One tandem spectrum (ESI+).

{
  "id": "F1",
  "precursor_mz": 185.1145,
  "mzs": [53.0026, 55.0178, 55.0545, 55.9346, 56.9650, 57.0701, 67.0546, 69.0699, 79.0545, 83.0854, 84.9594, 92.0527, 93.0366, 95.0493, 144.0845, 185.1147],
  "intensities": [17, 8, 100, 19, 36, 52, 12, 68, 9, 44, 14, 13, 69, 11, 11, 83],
  "ion": ["", "C3H3O+", "C4H7+", "", "", "C4H9+", "C5H7+", "C5H9+", "C6H7+", "C6H11+", "", "", "", "", "", "C8H18NaO3+ (precursor)"]
}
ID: Ion formula probably C8H18NaO3+. A better scan would help confirm this. Confidence 0.74. Retention time: 393 s.

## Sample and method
Species: Homo sapiens
Acquired on: Q Exactive
Study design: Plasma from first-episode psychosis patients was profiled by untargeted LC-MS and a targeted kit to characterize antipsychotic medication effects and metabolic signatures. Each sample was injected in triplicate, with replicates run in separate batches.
Material: plasma
Clinical group: first episode psychosis
Project: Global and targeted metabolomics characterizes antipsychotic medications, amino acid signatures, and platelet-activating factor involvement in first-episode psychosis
